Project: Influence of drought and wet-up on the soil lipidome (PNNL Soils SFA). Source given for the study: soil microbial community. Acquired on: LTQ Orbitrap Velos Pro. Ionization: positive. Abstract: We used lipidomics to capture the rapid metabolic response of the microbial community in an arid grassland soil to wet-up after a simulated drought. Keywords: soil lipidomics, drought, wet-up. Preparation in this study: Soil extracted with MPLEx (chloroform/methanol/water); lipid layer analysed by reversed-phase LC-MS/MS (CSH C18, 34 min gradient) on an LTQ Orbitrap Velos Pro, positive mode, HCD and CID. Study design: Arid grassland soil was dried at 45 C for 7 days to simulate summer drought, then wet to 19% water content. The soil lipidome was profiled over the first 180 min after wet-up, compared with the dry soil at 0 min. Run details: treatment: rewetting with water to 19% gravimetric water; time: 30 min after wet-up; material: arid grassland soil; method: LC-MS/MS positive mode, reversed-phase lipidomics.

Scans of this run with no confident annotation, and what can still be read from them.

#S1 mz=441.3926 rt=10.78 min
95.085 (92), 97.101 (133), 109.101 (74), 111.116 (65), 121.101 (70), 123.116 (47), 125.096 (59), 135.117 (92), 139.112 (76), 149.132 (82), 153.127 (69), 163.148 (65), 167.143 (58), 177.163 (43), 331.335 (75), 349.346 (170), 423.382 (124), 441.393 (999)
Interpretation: Tentatively the lipid MG 24:1 (C27H52O4, [M+H]+).
Peaks: m/z 441.393 C27H53O4+ (precursor); m/z 423.382 C27H51O3+ (loss of H2O); m/z 349.346 C24H45O+ (loss of C3H8O3); m/z 331.335 C24H43+ (loss of C3H10O4); m/z 177.163 C13H21+; m/z 167.143 C11H19O+; m/z 163.148 C12H19+; m/z 153.127 C10H17O+; m/z 149.132 C11H17+; m/z 139.112 C9H15O+; m/z 135.117 C10H15+; m/z 125.096 C8H13O+; m/z 123.116 C9H15+; m/z 121.101 C9H13+; m/z 111.116 C8H15+; m/z 109.101 C8H13+; m/z 97.101 C7H13+; m/z 95.085 C7H11+

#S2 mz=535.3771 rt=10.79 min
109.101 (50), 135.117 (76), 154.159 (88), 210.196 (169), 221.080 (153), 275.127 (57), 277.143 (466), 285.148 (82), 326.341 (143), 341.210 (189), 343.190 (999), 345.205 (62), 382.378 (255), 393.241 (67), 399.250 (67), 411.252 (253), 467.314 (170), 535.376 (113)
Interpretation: Best ion formula, uncertain: C35H51O4+. Likely class: Prenol lipids.
Peaks: m/z 535.376 C35H51O4+ (precursor); m/z 467.314 C30H43O4+ (loss of C5H8); m/z 411.252 C26H35O4+ (loss of C9H16); m/z 399.250 C25H35O4+ (loss of C10H16); m/z 393.241 C26H33O3+ (loss of C9H18O); m/z 345.205 C21H29O4+ (loss of C14H22); m/z 343.190 C21H27O4+ (loss of C14H24); m/z 341.210 C22H29O3+ (loss of C13H22O); m/z 285.148 C18H21O3+; m/z 277.143 C16H21O4+; m/z 275.127 C16H19O4+; m/z 221.080 C12H13O4+; m/z 135.117 C10H15+; m/z 109.101 C8H13+

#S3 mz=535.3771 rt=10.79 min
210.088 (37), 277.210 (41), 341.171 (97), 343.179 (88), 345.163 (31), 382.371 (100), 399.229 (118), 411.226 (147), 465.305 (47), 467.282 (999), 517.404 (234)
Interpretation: Best ion formula, uncertain: C35H51O4+. This scan alone may not settle the call. Much of the strong signal is not assigned to this ion.

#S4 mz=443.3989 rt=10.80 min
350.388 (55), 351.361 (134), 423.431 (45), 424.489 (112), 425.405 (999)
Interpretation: Best ion formula, uncertain: C27H53O4+. The selected precursor is its M+2 isotope peak.

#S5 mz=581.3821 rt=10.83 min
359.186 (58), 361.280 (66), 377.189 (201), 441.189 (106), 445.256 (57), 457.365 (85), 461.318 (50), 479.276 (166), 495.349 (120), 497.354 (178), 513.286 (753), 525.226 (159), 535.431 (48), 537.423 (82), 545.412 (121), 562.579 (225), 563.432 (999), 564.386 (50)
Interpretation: Best ion formula, uncertain: C36H53O6+. This scan alone may not settle the call. Much of the strong signal is not assigned to this ion.

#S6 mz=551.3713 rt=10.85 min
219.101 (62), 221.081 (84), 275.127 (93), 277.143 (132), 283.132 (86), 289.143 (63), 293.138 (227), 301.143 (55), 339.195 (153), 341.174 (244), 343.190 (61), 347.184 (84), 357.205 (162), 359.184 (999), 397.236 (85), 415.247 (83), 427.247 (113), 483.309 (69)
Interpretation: Likely formula C35H50O5 ([M+H]+, ion C35H51O5+).
Peaks: m/z 483.309 C30H43O5+ (loss of C5H8); m/z 427.247 C26H35O5+ (loss of C9H16); m/z 415.247 C25H35O5+ (loss of C10H16); m/z 397.236 C25H33O4+ (loss of C10H18O); m/z 359.184 C21H27O5+ (loss of C14H24); m/z 357.205 C22H29O4+ (loss of C13H22O); m/z 347.184 C20H27O5+; m/z 343.190 C21H27O4+; m/z 341.174 C21H25O4+; m/z 339.195 C22H27O3+; m/z 301.143 C18H21O4+; m/z 293.138 C16H21O5+; m/z 289.143 C17H21O4+; m/z 283.132 C18H19O3+; m/z 277.143 C16H21O4+; m/z 275.127 C16H19O4+; m/z 221.081 C12H13O4+; m/z 219.101 C13H15O3+

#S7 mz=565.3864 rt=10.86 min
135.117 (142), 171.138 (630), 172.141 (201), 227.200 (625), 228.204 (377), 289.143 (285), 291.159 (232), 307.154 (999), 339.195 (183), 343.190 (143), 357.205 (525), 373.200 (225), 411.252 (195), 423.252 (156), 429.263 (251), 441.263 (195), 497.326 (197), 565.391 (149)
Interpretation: Best ion formula, uncertain: C36H53O5+.
Peaks: m/z 565.391 C36H53O5+ (precursor); m/z 497.326 C31H45O5+ (loss of C5H8); m/z 441.263 C27H37O5+ (loss of C9H16); m/z 429.263 C26H37O5+ (loss of C10H16); m/z 423.252 C27H35O4+ (loss of C9H18O); m/z 411.252 C26H35O4+ (loss of C10H18O); m/z 373.200 C22H29O5+ (loss of C14H24); m/z 357.205 C22H29O4+; m/z 343.190 C21H27O4+; m/z 339.195 C22H27O3+; m/z 307.154 C17H23O5+; m/z 291.159 C17H23O4+; m/z 289.143 C17H21O4+; m/z 227.200 C14H27O2+; m/z 171.138 C10H19O2+; m/z 135.117 C10H15+

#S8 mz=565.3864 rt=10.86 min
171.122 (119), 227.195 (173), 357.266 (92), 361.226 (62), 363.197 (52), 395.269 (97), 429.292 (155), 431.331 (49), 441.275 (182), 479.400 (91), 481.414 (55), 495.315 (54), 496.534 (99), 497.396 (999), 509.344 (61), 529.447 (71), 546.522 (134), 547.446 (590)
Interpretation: Best ion formula, uncertain: C36H53O5+. This scan alone may not settle the call. Much of the strong signal is not assigned to this ion.

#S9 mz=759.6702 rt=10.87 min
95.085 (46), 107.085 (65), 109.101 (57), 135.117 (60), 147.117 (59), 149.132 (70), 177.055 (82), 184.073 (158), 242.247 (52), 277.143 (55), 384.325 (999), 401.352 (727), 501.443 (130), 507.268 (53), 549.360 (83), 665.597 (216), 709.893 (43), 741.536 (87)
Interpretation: Fragments with one fitting formula: 149.132 C11H17+, 147.117 C11H15+, 135.117 C10H15+, 109.101 C8H13+, 107.085 C8H11+.

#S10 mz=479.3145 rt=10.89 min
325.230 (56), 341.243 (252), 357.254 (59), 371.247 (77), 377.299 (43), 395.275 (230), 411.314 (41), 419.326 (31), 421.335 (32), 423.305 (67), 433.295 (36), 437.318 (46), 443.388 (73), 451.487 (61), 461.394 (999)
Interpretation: Composition C31H43O4+; not identified further. This ion alone may not settle the call. Much of the strong signal is not assigned to this ion.

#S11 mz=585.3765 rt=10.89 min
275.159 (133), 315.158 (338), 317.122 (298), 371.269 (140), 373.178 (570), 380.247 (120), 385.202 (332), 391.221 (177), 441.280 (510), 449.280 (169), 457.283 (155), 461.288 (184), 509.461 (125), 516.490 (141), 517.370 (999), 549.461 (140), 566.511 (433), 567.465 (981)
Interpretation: Best ion formula, uncertain: C35H53O7+. This scan alone may not settle the call. Much of the strong signal is not assigned to this ion.

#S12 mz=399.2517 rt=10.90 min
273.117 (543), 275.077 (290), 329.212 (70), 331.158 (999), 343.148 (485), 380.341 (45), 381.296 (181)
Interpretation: Best ion formula, uncertain: C25H35O4+. Much of the strong signal is not assigned to this ion.

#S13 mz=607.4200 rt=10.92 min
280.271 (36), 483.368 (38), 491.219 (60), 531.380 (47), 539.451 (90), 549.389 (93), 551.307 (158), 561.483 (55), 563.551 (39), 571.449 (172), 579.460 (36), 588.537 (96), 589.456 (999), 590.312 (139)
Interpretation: Best ion formula, uncertain: C35H59O8+. This scan alone may not settle the call. Much of the strong signal is not assigned to this ion.

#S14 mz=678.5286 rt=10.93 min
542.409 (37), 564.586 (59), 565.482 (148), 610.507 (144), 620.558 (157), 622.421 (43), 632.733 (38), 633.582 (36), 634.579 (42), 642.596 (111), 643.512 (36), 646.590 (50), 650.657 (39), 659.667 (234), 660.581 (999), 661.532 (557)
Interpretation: Likely inorganic or metal-containing ion.

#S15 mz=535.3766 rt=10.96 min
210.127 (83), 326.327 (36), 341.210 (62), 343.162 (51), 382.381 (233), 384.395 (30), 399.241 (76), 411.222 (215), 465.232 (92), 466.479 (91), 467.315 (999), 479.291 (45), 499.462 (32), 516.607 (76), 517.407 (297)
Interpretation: Best ion formula, uncertain: C35H51O4+.
Peaks: m/z 467.315 C30H43O4+ (loss of C5H8); m/z 341.210 C22H29O3+ (loss of C13H22O)

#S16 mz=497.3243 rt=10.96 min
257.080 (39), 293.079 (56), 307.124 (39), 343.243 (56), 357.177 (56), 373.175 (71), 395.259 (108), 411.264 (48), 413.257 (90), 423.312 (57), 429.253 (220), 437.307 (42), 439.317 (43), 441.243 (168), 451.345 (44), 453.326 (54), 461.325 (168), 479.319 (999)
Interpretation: Composition C31H45O5+; not identified further. This scan alone may not settle the call.

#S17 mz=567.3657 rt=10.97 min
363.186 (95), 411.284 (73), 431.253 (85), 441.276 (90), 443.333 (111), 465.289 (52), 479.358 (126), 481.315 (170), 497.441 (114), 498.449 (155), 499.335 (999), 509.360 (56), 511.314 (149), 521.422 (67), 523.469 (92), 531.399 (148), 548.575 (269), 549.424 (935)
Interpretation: Best ion formula, uncertain: C35H51O6+. This scan alone may not settle the call. Much of the strong signal is not assigned to this ion.

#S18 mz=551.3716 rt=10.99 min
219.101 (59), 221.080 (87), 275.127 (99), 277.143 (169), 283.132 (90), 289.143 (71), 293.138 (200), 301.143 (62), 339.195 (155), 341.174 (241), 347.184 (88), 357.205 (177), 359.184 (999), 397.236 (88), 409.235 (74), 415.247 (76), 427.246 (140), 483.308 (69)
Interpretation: Likely formula C35H50O5 ([M+H]+, ion C35H51O5+).
Peaks: m/z 483.308 C30H43O5+ (loss of C5H8); m/z 427.246 C26H35O5+ (loss of C9H16); m/z 415.247 C25H35O5+ (loss of C10H16); m/z 409.235 C26H33O4+ (loss of C9H18O); m/z 397.236 C25H33O4+ (loss of C10H18O); m/z 359.184 C21H27O5+ (loss of C14H24); m/z 357.205 C22H29O4+ (loss of C13H22O); m/z 347.184 C20H27O5+; m/z 341.174 C21H25O4+; m/z 339.195 C22H27O3+; m/z 301.143 C18H21O4+; m/z 293.138 C16H21O5+; m/z 289.143 C17H21O4+; m/z 283.132 C18H19O3+; m/z 277.143 C16H21O4+; m/z 275.127 C16H19O4+; m/z 221.080 C12H13O4+; m/z 219.101 C13H15O3+

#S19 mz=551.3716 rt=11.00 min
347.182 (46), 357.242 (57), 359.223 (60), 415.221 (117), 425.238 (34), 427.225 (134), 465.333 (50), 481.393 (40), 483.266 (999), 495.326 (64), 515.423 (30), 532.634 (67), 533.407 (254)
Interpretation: Best ion formula, uncertain: C35H51O5+. This scan alone may not settle the call. Much of the strong signal is not assigned to this ion.

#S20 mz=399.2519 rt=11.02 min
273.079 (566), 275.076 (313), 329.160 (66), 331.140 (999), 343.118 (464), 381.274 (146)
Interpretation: Composition C25H35O4+; not identified further. This scan alone may not settle the call. Much of the strong signal is not assigned to this ion.

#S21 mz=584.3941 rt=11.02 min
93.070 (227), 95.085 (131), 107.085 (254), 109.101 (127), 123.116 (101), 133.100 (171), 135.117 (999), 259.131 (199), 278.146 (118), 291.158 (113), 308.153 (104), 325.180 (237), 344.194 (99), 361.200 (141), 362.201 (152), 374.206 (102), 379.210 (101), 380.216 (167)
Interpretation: Fragments with one fitting formula: 135.117 C10H15+, 133.100 C10H13+, 123.116 C9H15+, 109.101 C8H13+, 107.085 C8H11+, 95.085 C7H11+, 93.070 C7H9+.

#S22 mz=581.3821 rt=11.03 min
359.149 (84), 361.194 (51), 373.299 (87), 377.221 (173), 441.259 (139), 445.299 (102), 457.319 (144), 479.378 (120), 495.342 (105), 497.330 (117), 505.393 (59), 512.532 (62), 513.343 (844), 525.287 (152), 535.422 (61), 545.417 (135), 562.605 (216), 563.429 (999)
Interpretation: Best ion formula, uncertain: C36H53O6+. This scan alone may not settle the call. Much of the strong signal is not assigned to this ion.

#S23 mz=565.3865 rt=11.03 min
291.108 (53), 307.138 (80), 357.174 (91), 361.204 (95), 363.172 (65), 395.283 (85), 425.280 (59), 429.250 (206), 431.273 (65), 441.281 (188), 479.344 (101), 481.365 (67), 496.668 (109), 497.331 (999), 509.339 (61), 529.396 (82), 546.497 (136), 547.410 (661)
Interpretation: Best ion formula, uncertain: C36H53O5+. This scan alone may not settle the call. Much of the strong signal is not assigned to this ion.

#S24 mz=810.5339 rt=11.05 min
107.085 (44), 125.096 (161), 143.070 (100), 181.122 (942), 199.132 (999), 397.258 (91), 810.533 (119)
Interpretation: [M+NH4]+ of C44H72O12; a weak lead is CCC1CC2CCC(O2)C(C)C(=O)OC(C(C)C)CC2CCC(O2)C(C)C(=O)OC(CC)CC2CCC(O2)C(C)C(=O)OC(C)CC2CCC(O2)C(C)C(=O)O1 or something close to it.
Ranked candidates for C44H72O12 [M+NH4]+: Tetranactin, CCC1CC2CCC(O2)C(C)C(=O)OC(CC)CC2CCC(O2)C(C)C(=O)OC(CC)CC2CCC(O2)C(C)C(=O)OC(CC)CC2CCC(O2)C(C)C(=O)O1 (0.30); CCC1CC2CCC(O2)C(C)C(=O)OC(C(C)C)CC2CCC(O2)C(C)C(=O)OC(CC)CC2CCC(O2)C(C)C(=O)OC(C)CC2CCC(O2)C(C)C(=O)O1 (0.15); CCC1CC2CCC(O2)C(C)C(=O)OC(C)CC2CCC(O2)C(C)C(=O)OC(C(C)C)CC2CCC(O2)C(C)C(=O)OC(CC)CC2CCC(O2)C(C)C(=O)O1 (0.10); other (0.45)
Peaks: m/z 810.533 C44H76NO12+ (precursor); m/z 397.258 C22H37O6+; m/z 199.132 C11H19O3+; m/z 181.122 C11H17O2+; m/z 143.070 C7H11O3+; m/z 125.096 C8H13O+; m/z 107.085 C8H11+

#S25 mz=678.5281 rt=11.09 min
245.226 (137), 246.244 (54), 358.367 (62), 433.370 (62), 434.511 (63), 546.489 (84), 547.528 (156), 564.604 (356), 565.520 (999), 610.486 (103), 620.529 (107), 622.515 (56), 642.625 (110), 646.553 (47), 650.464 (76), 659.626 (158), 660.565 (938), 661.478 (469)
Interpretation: Likely inorganic or metal-containing ion.
